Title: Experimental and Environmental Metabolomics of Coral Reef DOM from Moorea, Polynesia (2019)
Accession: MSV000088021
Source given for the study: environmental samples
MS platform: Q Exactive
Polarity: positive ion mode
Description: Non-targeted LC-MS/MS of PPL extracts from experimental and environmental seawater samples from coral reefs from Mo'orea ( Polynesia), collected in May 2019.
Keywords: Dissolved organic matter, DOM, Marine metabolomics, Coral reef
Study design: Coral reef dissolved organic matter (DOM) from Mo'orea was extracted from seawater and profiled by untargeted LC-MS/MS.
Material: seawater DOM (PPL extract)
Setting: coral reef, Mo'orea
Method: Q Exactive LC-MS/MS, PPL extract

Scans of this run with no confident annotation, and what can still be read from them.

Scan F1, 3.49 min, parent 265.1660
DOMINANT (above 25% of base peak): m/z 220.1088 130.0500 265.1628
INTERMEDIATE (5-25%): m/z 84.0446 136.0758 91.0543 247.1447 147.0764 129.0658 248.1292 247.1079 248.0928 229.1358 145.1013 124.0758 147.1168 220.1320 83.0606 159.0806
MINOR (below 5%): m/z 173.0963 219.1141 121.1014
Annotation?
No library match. No formula scored well. Neutral losses: C2H7N to 220.1088. Fragments with one fitting formula: 147.1168 C11H15+, 145.1013 C11H13+, 136.0758 C8H10NO+, 129.0658 C5H9N2O2+, 124.0758 C7H10NO+, 91.0543 C7H7+, 84.0446 C4H6NO+, 83.0606 C4H7N2+.

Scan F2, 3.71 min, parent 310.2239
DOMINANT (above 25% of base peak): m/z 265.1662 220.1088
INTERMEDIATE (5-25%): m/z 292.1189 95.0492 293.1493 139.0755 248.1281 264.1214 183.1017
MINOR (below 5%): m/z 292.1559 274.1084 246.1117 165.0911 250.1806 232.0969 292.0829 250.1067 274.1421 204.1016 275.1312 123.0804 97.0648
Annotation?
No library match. No formula scored well. Neutral losses: C2H7N to 265.1662. Fragments with one fitting formula: 95.0492 C6H7O+.

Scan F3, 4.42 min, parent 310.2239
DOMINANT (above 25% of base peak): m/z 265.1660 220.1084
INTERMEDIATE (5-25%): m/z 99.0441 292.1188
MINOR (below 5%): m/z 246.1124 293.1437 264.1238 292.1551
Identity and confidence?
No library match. No formula scored well. Neutral losses: C2H7N to 265.1660. Fragments with one fitting formula: 99.0441 C5H7O2+.

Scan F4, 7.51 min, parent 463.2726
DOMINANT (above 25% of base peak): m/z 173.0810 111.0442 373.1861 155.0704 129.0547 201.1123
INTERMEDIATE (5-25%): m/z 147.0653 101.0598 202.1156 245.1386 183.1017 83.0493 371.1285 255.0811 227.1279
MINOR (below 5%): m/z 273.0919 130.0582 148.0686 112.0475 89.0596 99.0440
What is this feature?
Likely formula C22H36O9 ([M+NH4]+, ion C22H40NO9+). The selected precursor is its M+1 isotope peak. Estimated probability 0.74.

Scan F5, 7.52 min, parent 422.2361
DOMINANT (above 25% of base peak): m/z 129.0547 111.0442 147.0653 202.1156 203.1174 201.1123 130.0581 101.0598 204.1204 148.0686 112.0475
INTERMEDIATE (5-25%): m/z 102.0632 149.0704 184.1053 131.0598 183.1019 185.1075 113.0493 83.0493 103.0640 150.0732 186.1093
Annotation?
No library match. No formula scored well. Fragments with one fitting formula: 147.0653 C6H11O4+, 111.0442 C6H7O2+, 101.0598 C5H9O2+, 83.0493 C5H7O+.

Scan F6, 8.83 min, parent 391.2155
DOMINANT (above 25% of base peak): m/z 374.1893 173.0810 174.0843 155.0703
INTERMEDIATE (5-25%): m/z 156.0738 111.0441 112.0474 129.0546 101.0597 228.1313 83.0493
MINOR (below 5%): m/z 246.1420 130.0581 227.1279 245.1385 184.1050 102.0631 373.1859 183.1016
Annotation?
Composition C18H32NO8+; not identified further. The selected precursor is its M+1 isotope peak.

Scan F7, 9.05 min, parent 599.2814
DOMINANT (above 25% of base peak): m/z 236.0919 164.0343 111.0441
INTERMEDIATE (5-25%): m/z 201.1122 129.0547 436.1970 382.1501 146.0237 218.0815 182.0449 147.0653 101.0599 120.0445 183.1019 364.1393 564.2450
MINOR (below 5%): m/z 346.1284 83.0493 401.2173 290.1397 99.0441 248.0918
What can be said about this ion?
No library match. Formula candidates: C28H43N2O12+, score 0.48. Fragments with one fitting formula: 147.0653 C6H11O4+, 111.0441 C6H7O2+, 101.0599 C5H9O2+.

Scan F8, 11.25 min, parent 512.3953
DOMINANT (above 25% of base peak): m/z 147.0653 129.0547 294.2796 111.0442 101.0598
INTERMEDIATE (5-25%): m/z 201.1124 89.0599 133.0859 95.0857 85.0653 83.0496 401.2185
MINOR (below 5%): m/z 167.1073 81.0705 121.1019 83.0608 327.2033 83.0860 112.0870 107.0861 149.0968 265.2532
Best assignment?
Fragment formulas: 294.2796 C19H36NO+, 147.0653 C6H11O4+, 111.0442 C6H7O2+. Best ion formula, uncertain: C29H54NO6+. Estimated probability 0.57.

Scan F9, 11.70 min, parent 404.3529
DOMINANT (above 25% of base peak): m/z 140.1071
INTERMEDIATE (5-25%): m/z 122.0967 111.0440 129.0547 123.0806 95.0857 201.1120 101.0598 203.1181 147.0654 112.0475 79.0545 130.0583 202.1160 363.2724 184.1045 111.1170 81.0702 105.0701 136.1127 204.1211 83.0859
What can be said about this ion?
Assigned ions: 140.1071 C8H14NO+, 123.0806 C8H11O+, 122.0967 C8H12N+, 111.0440 C6H7O2+, 101.0598 C5H9O2+, 95.0857 C7H11+. Best ion formula, uncertain: C26H46NO2+. Estimated probability 0.80.
